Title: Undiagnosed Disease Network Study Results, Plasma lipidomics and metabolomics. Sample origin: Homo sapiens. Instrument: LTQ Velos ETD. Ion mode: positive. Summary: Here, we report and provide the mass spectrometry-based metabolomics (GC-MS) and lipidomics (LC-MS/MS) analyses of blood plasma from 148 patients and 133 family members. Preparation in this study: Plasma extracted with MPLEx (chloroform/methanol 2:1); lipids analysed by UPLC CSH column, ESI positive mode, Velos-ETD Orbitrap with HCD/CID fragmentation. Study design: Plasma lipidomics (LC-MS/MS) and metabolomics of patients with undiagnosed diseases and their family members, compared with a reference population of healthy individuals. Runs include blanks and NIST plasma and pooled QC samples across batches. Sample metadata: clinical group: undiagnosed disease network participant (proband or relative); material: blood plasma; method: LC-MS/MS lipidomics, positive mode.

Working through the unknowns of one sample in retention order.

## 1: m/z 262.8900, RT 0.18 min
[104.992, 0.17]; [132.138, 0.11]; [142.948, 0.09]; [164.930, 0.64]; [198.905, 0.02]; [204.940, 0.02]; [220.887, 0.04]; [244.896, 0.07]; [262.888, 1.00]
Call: Reads as inorganic or metal-containing ion.

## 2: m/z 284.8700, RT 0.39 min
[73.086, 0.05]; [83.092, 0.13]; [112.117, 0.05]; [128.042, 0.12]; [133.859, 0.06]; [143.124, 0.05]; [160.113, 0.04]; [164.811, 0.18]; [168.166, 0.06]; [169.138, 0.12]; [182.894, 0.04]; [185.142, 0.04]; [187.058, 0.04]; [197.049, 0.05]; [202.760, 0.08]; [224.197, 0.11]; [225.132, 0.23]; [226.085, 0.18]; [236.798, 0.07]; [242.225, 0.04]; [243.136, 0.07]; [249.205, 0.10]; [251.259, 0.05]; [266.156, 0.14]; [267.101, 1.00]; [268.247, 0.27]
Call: Reads as inorganic or metal-containing ion. This scan alone may not settle the call.

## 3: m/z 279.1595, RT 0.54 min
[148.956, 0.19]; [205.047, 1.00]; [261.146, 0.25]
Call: Composition C16H23O4+; not identified further. This scan alone may not settle the call. Much of the strong signal is not assigned to this ion.

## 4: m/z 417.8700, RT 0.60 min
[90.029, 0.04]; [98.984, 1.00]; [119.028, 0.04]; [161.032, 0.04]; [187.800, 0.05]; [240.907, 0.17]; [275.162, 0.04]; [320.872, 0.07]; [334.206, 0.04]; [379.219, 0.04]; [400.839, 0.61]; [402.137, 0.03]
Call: Reads as inorganic or metal-containing ion.

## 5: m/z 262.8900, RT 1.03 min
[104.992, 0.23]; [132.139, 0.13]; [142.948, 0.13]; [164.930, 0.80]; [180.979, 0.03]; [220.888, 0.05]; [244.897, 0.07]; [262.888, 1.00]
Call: Reads as inorganic or metal-containing ion.

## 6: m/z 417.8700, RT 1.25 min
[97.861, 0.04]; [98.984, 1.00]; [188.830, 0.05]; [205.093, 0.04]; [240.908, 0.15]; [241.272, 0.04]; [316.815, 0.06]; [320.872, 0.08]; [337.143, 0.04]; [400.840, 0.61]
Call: Reads as inorganic or metal-containing ion.

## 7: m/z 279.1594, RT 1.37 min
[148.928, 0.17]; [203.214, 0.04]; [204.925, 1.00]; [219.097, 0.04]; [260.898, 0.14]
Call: Ion formula probably C16H23O4+. This scan alone may not settle the call. Much of the strong signal is not assigned to this ion.

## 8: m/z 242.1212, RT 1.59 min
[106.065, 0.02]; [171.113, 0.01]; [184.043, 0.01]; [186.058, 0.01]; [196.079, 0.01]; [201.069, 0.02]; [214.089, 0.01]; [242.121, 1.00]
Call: Ion formula probably C12H20NO2S+. This scan alone may not settle the call.
Annotated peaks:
- 242.121 C12H20NO2S+ (precursor)
- 214.089 C10H16NO2S+ loss of C2H4
- 196.079 C10H14NOS+ loss of C2H6O
- 186.058 C8H12NO2S+ loss of C4H8
- 184.043 C8H10NO2S+ loss of C4H10
- 106.065 C7H8N+

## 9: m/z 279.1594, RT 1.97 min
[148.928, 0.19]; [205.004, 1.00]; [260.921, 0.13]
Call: Ion formula probably C16H23O4+. This scan alone may not settle the call. Much of the strong signal is not assigned to this ion.

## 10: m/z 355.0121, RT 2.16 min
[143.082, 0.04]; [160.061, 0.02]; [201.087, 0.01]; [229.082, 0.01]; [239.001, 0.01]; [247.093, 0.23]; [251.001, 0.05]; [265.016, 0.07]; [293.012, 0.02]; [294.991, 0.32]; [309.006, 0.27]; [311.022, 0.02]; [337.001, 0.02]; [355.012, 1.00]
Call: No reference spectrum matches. Formula: undetermined. Mass differences fit CH2O2 to 309.006, C2H4O2 to 294.991. Small ions: 143.082 C6H11N2O2+.

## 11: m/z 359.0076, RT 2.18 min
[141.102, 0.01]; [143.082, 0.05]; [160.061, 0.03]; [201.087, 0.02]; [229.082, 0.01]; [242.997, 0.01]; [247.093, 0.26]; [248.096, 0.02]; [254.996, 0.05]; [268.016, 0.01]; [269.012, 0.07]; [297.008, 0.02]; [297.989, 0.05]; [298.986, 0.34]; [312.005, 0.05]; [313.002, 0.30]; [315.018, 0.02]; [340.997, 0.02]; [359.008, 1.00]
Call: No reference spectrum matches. Formula: undetermined. Mass differences fit CH2O2 to 313.002, C2H4O2 to 298.986. Small ions: 143.082 C6H11N2O2+.

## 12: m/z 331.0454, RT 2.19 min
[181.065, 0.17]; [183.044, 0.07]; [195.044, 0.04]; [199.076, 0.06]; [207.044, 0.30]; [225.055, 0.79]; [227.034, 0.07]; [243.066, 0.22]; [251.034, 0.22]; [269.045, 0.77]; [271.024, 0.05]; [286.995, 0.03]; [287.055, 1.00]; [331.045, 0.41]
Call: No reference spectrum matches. Formula candidates: C16H11O8+ (89% of fragment height). Assuming C16H11O8+: main product ions: 287.055 C15H11O6+, 269.045 C15H9O5+, 243.066 C14H11O4+, 227.034 C13H7O4+, 225.055 C14H9O3+, 199.076 C13H11O2+, 195.044 C13H7O2+, 183.044 C12H7O2+, 181.065 C13H9O+. Mass differences fit CO2 to 287.055.

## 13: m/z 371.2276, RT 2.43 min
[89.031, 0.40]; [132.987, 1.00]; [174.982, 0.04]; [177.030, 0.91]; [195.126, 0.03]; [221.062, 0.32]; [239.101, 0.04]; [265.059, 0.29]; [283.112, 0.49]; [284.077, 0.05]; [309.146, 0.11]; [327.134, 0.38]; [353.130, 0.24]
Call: Composition C16H35O9+; not identified further. This scan alone may not settle the call. Much of the strong signal is not assigned to this ion.

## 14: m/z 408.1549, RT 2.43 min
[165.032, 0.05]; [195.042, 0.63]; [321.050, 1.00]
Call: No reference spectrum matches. Formula candidates: C22H22N3O5+ (70% of fragment height). The first would be C22H21N3O5 as [M+H]+.

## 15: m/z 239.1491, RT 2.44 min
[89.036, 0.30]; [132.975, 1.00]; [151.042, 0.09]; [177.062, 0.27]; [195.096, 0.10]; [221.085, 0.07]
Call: Composition C10H23O6+; not identified further. This scan alone may not settle the call. Much of the strong signal is not assigned to this ion.

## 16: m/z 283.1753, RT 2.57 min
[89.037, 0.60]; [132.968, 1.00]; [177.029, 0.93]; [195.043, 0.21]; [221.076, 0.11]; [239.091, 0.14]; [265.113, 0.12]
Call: Composition C12H27O7+; not identified further. This scan alone may not settle the call. Much of the strong signal is not assigned to this ion.

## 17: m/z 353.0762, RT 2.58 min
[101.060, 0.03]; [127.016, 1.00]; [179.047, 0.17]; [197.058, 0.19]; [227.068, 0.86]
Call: Likely formula C9H22O10P2 ([M+H]+, ion C9H23O10P2+).
Annotated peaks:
- 227.068 C7H16O6P+
- 197.058 C6H14O5P+
- 179.047 C6H12O4P+
- 127.016 C2H8O4P+
Possible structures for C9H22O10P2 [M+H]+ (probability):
- COP(=O)(OC)OCC(CO)(CO)COP(=O)(OC)OC (in silico), p=0.18
- other, p=0.82

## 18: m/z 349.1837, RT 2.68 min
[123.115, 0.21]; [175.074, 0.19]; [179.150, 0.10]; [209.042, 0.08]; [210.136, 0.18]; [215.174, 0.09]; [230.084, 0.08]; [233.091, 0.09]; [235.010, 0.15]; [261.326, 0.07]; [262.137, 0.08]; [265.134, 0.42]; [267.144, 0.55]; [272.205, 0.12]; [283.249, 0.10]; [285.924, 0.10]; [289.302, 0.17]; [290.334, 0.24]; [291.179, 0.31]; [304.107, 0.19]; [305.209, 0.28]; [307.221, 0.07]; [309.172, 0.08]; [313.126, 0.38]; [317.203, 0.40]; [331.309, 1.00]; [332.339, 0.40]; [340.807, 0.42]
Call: Ion formula probably C14H30NaO8+. This ion alone may not settle the call.

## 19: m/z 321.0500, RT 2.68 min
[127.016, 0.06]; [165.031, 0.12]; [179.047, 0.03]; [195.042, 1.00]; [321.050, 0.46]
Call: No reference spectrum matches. Formula candidates: C8H19O9P2+ (100% of fragment height); C14H15ClNaO5+ (100% of fragment height). The first would be C8H18O9P2 as [M+H]+. Assuming C8H19O9P2+: fragment formulas: 195.042 C6H12O5P+, 165.031 C5H10O4P+, 127.016 C2H8O4P+.
